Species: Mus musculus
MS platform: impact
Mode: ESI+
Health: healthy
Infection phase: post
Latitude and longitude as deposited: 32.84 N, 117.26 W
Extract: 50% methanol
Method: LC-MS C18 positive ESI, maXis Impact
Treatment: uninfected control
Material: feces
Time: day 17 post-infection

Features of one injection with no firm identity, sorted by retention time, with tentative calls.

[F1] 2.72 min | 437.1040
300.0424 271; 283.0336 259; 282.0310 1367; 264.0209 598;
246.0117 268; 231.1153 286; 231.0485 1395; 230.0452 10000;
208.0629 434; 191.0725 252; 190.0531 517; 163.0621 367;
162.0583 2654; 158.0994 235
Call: Candidate ion formulas, none certain: C19H21N2O8S+ 0.11.

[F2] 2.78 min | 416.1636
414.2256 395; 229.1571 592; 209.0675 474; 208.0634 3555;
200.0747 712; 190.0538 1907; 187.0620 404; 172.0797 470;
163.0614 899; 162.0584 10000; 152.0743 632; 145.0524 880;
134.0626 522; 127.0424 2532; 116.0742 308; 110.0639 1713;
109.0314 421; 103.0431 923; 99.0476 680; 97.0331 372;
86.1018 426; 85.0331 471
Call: Candidate ion formulas, none certain: C21H23FN3O5+ 0.09.

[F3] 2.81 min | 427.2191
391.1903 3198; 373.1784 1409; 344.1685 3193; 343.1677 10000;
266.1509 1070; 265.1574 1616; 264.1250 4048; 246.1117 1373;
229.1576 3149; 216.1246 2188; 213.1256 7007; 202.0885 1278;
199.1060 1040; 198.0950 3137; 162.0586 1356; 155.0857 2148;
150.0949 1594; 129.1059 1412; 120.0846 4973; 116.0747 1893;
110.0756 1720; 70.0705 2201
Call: Probably not a sample metabolite as such: calcium adduct ion, CaC16H39N2O6S+. Confidence 0.56.
